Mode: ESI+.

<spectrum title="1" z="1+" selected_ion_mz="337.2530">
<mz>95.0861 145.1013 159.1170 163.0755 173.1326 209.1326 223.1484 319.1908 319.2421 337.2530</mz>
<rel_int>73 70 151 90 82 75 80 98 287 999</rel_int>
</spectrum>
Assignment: Neutral losses: H2O to 319.2421. Main product ions: 319.2421 C24H31+, 159.1170 C12H15+. Tentative composition C24H33O+. May be an in-source fragment. Retention 6.9 min.

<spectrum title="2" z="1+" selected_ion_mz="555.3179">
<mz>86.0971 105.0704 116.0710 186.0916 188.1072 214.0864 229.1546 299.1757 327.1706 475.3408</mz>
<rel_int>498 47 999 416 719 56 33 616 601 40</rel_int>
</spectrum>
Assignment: Low-mass fragments fit 116.0710 C5H10NO2+, 86.0971 C5H12N+. Commonly read as 86.0971 (leucine or isoleucine immonium), though other structures fit. Formula candidates: C30H43N4O6+ (95% of fragment height). Retention 6.9 min.

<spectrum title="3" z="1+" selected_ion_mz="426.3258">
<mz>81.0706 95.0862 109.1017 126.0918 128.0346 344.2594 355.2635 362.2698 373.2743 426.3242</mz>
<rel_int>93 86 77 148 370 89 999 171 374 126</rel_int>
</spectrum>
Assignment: Low-mass fragments fit 128.0346 C5H6NO3+, 126.0918 C7H12NO+, 109.1017 C8H13+, 95.0862 C7H11+, 81.0706 C6H9+. Retention 7.0 min.

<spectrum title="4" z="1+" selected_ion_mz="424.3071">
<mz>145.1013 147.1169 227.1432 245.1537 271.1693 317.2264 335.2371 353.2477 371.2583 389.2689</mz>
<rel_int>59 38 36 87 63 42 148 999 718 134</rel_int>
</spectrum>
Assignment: Likely CC(CCC(=O)O)C1CCC2C3C(=O)C(O)C4CC(O)CCC4(C)C3CCC12C or a close isomer (C24H38O5, [M+NH4]+). Retention 7.1 min.
Ranked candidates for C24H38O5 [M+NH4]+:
  CC(CCC(=O)O)C1CCC2C3C(=O)C(O)C4CC(O)CCC4(C)C3CCC12C (0.14)
  none of these (0.86)

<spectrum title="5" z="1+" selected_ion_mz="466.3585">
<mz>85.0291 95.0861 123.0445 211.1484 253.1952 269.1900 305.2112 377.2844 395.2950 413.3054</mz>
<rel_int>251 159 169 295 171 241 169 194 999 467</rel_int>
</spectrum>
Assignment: Low-mass fragments fit 123.0445 C7H7O2+, 95.0861 C7H11+, 85.0291 C4H5O2+. Retention 7.1 min.

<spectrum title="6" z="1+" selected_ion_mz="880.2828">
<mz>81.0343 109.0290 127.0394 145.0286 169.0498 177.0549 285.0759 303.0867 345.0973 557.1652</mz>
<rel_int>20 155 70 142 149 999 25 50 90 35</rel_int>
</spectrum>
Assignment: Main product ions: 177.0549 C10H9O3+, 109.0290 C6H5O2+. Tentatively COc1cc(C=CC(=O)OCC2OC(COC(C)=O)(OC3OC(COC(C)=O)C(O)C(OC(C)=O)C3OC(C)=O)C(OC(=O)C=Cc3ccc(O)c(OC)c3)C2O)ccc1O or a related isomer (C40H46O21, [M+NH4]+). Retention 7.2 min.
Ranked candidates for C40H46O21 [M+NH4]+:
  COc1cc(C=CC(=O)OCC2OC(COC(C)=O)(OC3OC(COC(C)=O)C(OC(C)=O)C(O)C3OC(C)=O)C(OC(=O)C=Cc3ccc(O)c(OC)c3)C2O)ccc1O (0.30)
  COc1cc(C=CC(=O)OCC2OC(COC(C)=O)(OC3OC(COC(C)=O)C(O)C(OC(C)=O)C3OC(C)=O)C(OC(=O)C=Cc3ccc(O)c(OC)c3)C2O)ccc1O (0.19)
  COc1cc(C=CC(=O)OCC2OC(COC(C)=O)(OC3OC(COC(C)=O)C(OC(C)=O)C(OC(C)=O)C3O)C(OC(=O)C=Cc3ccc(O)c(OC)c3)C2O)ccc1O (0.09)
  none of these (0.42)

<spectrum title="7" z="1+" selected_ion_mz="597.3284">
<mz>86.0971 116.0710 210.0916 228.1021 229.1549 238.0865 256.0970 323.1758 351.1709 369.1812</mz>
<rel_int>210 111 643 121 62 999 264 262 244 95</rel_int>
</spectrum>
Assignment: Low-mass fragments fit 116.0710 C5H10NO2+, 86.0971 C5H12N+. Commonly read as 86.0971 (leucine or isoleucine immonium), though other structures fit. Retention 7.3 min.

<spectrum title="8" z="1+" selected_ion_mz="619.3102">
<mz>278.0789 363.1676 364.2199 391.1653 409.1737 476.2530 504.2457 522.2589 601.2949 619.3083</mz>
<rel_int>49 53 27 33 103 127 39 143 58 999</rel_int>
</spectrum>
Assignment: Unknown. Retention 7.4 min.

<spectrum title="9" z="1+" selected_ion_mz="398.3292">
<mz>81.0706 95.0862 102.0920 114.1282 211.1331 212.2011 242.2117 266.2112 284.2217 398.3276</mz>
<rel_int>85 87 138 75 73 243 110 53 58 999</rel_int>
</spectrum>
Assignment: Assigned ions: 242.2117 C14H28NO2+, 212.2011 C13H26NO+, 114.1282 C7H16N+, 102.0920 C5H12NO+, 95.0862 C7H11+, 81.0706 C6H9+. Tentative composition C23H44NO4+. Retention 7.4 min.

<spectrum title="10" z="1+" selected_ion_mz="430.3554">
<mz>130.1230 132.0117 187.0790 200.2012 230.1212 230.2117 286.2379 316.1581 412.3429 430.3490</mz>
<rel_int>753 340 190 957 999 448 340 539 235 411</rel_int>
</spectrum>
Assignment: Low-mass fragments fit 130.1230 C7H16NO+. Retention 7.5 min.

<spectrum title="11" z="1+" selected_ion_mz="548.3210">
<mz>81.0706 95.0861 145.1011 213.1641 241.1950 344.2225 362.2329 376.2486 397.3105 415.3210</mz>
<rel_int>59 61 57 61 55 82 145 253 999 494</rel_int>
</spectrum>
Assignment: Low-mass fragments fit 145.1011 C11H13+, 95.0861 C7H11+, 81.0706 C6H9+. Formula candidates: C30H46NO8+ (100% of fragment height). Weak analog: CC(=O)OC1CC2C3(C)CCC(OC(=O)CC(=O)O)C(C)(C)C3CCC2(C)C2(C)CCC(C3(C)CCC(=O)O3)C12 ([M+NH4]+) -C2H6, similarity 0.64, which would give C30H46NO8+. Retention 7.5 min.

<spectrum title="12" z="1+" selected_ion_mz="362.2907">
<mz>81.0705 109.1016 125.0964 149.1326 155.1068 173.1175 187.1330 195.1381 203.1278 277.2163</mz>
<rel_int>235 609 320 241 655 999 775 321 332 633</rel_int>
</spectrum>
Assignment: C19H40NO5+; most likely C19H36O5 as [M+NH4]+. No structure assigned. Retention 7.5 min.

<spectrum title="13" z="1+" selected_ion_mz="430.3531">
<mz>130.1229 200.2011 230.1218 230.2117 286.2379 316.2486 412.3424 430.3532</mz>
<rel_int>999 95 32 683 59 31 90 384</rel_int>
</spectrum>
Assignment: Tentative composition C24H48NO5+. This scan alone may not settle the call. Retention 7.5 min.

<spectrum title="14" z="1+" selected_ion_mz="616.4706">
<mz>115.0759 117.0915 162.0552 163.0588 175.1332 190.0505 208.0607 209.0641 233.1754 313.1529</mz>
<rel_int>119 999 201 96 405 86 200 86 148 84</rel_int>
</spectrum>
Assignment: Low-mass fragments fit 117.0915 C6H13O2+, 115.0759 C6H11O2+. Retention 7.6 min.

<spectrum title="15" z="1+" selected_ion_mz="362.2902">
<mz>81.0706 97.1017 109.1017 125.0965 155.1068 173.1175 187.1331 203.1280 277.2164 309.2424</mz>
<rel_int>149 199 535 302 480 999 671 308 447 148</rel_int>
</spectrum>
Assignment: C19H40NO5+; most likely C19H36O5 as [M+NH4]+. No structure assigned. Retention 7.6 min.

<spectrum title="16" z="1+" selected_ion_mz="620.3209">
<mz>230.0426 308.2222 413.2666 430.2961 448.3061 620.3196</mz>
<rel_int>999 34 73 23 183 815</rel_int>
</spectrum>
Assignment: Formula candidates: C29H51NO11P+ (100% of fragment height); C34H47NNaO8+ (100% of fragment height). If right, neutral C29H50NO11P, [M+H]+. Retention 7.8 min.

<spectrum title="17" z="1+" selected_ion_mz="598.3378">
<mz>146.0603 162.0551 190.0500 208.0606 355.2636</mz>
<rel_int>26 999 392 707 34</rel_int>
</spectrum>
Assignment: Formula candidates: C34H48NO8+ (100% of fragment height); C27H53NO11P+ (100% of fragment height). Retention 7.8 min.

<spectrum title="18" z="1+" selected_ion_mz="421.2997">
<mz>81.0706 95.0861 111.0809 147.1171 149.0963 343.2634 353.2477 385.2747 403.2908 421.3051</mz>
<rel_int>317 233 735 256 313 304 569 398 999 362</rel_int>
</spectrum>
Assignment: Neutral losses: H2O to 403.2908. Low-mass fragments fit 149.0963 C10H13O+, 147.1171 C11H15+, 111.0809 C7H11O+, 95.0861 C7H11+, 81.0706 C6H9+. Retention 7.8 min.

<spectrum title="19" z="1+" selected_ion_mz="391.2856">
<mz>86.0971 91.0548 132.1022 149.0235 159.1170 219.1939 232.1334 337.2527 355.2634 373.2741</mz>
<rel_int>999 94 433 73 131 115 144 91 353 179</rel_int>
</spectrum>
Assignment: Low-mass fragments fit 159.1170 C12H15+, 132.1022 C6H14NO2+, 91.0548 C7H7+, 86.0971 C5H12N+. Commonly read as 86.0971 (leucine or isoleucine immonium), though other structures fit. Retention 7.9 min.

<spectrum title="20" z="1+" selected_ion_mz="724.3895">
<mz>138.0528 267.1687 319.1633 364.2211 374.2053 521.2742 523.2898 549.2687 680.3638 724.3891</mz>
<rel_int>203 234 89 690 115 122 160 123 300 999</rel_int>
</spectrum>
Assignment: C36H55N5NaO9+; most likely C36H55N5O9 as [M+Na]+. No structure assigned. This ion alone may not settle the call. Retention 8.0 min.

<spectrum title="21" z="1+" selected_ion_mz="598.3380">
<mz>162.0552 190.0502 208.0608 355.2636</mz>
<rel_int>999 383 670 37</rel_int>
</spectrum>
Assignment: Formula candidates: C34H48NO8+ (100% of fragment height); C27H53NO11P+ (100% of fragment height). Retention 8.0 min.

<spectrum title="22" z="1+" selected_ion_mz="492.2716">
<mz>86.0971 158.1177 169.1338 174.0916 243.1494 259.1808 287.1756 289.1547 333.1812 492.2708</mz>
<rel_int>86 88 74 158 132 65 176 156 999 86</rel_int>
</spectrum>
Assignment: Tentative composition C25H38N3O7+. Retention 8.1 min.

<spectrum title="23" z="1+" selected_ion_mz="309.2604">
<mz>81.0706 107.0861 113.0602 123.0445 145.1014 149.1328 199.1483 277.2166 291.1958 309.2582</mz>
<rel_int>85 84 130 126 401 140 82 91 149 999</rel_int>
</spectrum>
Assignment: Tentative composition C23H33+. Retention 8.1 min.

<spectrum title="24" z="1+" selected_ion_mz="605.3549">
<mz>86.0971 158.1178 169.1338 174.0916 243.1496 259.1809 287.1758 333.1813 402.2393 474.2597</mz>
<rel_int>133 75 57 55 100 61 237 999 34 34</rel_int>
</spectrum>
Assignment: Tentative composition C31H49N4O8+. Retention 8.1 min.

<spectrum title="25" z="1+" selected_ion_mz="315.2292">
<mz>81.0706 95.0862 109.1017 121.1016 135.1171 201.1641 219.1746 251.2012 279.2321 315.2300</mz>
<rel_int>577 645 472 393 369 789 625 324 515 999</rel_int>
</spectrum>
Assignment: Tentative composition C19H32NaO2+. Retention 8.1 min.

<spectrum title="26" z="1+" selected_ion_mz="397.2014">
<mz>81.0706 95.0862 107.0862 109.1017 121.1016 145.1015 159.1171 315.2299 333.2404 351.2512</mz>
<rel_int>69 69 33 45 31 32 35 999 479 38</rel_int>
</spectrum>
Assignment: Low-mass fragments fit 95.0862 C7H11+, 81.0706 C6H9+. Retention 8.2 min.

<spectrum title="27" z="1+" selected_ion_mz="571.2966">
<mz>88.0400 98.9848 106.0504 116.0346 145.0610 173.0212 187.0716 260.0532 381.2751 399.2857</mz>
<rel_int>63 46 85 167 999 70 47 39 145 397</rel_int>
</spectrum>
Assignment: Assigned ions: 399.2857 C21H39N2O5+, 381.2751 C21H37N2O4+, 145.0610 C5H9N2O3+, 116.0346 C4H6NO3+. Tentative composition C24H48N2O11P+. Retention 8.3 min.

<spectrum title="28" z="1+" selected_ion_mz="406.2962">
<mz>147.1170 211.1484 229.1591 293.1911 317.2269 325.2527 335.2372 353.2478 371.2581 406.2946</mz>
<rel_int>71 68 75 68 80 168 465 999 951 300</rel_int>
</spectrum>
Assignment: Tentatively 3,12-Diketocholanic acid, CC(CCC(=O)O)C1CCC2C3CCC4CC(=O)CCC4(C)C3CC(=O)C12C or a related isomer (C24H36O4, [M+NH4]+). Retention 8.4 min.
Ranked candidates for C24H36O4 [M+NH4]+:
  3,12-Diketocholanic acid, CC(CCC(=O)O)C1CCC2C3CCC4CC(=O)CCC4(C)C3CC(=O)C12C (0.42)
  3,7-Diketocholanic acid, CC(CCC(=O)O)C1CCC2C3C(=O)CC4CC(=O)CCC4(C)C3CCC12C (0.11)
  3,6-Diketocholanic acid, CC(CCC(=O)O)C1CCC2C3CC(=O)C4CC(=O)CCC4(C)C3CCC12C (0.05)
  3beta-Hydroxy-19-oxochol-5-en-24-oic Acid, CC(CCC(=O)O)C1CCC2C3CC=C4CC(O)CCC4(C=O)C3CCC12C (0.05)
  7,12-Dioxo-5beta-cholan-24-oic acid, CC(CCC(=O)O)C1CCC2C3C(=O)CC4CCCCC4(C)C3CC(=O)C12C (0.04)
  none of these (0.33)

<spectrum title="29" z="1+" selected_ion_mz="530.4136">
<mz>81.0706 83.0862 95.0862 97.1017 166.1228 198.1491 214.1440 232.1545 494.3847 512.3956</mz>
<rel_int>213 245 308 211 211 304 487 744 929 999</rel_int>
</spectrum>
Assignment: Low-mass fragments fit 97.1017 C7H13+, 95.0862 C7H11+, 83.0862 C6H11+, 81.0706 C6H9+. Retention 8.4 min.

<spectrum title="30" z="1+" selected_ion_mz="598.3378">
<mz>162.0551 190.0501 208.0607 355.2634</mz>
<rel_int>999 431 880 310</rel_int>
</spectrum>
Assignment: Formula candidates: C34H48NO8+ (100% of fragment height); C27H53NO11P+ (100% of fragment height). Retention 8.4 min.

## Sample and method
Species: Mus musculus
Mass spectrometer: Q Exactive
Study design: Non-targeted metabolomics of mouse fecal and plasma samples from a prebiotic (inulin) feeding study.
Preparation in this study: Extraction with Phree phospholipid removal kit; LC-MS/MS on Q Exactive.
Treatment: inulin prebiotic
Extract: Phree phospholipid removal kit
Material: feces
Study: Plasma and Fecal Samples
Tags: metabolomics, plasma
Repository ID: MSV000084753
